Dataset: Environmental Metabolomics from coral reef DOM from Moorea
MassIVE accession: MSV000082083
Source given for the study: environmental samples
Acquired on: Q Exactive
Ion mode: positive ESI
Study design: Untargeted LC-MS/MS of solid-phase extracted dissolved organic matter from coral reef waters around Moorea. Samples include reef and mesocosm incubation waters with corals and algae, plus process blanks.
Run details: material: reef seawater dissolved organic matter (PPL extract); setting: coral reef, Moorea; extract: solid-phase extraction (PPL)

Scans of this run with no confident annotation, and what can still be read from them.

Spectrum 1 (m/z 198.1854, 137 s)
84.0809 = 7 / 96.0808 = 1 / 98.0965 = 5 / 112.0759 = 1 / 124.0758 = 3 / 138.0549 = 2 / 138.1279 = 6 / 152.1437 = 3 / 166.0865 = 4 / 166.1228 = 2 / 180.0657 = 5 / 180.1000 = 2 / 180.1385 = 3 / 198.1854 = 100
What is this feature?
Ion formula C12H24NO+; adduct and structure open.

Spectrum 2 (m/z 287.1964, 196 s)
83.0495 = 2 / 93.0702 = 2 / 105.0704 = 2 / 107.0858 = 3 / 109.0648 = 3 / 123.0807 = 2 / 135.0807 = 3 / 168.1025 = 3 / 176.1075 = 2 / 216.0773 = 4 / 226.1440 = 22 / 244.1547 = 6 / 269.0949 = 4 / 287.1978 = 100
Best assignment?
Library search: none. Ranked ion formulas (unconfirmed): C14H27N2O4+ 0.30. By mass alone: 168.1025 C9H14NO2+, 123.0807 C8H11O+, 109.0648 C7H9O+, 107.0858 C8H11+, 93.0702 C7H9+, 83.0495 C5H7O+.

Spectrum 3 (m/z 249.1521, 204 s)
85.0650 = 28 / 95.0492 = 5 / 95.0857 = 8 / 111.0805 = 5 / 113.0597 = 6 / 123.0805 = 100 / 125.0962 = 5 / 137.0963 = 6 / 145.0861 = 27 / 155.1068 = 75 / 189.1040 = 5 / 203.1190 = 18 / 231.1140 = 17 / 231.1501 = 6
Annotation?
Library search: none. Ranked ion formulas (unconfirmed): C12H25O3S+ 0.42. By mass alone: 145.0861 C7H13O3+, 85.0650 C5H9O+.

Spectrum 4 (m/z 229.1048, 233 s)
95.0855 = 2 <C7H11+> / 105.0701 = 3 <C8H9+> / 107.0855 = 2 <C8H11+> / 109.0652 = 3 <C7H9O+> / 119.0857 = 3 <C9H11+> / 123.0805 = 3 <C8H11O+> / 151.0757 = 4 <C9H11O2+ loss of H7NaO3> / 165.0910 = 4 / 169.0864 = 3 <C9H13O3+ loss of H5NaO2> / 169.1422 = 3 / 179.0454 = 5 / 187.1523 = 5 / 193.0855 = 2 / 229.1052 = 100 <precursor>
What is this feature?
C9H18NaO5+; most likely C9H18O5 as [M+Na]+. No structure assigned. Estimated probability 0.73.

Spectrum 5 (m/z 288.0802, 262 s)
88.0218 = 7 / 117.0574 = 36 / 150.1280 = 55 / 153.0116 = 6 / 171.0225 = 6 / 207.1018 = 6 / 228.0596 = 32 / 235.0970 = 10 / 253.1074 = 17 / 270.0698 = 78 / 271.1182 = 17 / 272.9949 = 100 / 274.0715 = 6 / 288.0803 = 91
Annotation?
Ion formula C14H14N3O2S+; adduct and structure open. This scan alone may not settle the call.

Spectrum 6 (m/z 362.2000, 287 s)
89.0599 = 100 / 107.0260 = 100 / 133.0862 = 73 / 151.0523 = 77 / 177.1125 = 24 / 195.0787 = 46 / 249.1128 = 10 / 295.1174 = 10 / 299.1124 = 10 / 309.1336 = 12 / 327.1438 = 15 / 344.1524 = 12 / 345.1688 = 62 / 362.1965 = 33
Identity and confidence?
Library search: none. Formula: undetermined. By mass alone: 133.0862 C6H13O3+, 89.0599 C4H9O2+. Often a marker: 133.0862 (polyethylene glycol unit), 89.0599 (polyethylene glycol unit); isomers are possible.

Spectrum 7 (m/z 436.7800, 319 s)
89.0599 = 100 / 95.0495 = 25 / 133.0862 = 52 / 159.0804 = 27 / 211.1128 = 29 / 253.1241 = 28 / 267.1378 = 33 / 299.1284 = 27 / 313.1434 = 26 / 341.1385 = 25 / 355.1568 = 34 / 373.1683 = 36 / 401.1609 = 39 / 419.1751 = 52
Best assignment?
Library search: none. Formula: undetermined. By mass alone: 133.0862 C6H13O3+, 95.0495 C6H7O+, 89.0599 C4H9O2+. Often a marker: 133.0862 (polyethylene glycol unit), 89.0599 (polyethylene glycol unit); isomers are possible.

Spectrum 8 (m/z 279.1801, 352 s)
87.0441 = 20 <C4H7O2+> / 95.0856 = 9 <C7H11+> / 113.0597 = 31 <C6H9O2+> / 123.0805 = 31 <C8H11O+> / 139.0753 = 23 <C8H11O2+> / 145.0860 = 100 <C7H13O3+> / 155.1067 = 62 / 173.0961 = 9 / 187.1114 = 7 / 201.1275 = 8 / 219.1013 = 7 / 233.1171 = 7 / 261.1124 = 8 / 261.1487 = 20
Best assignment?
C13H27O6+; most likely C13H26O6 as [M+H]+. No structure assigned. Estimated probability 0.82.
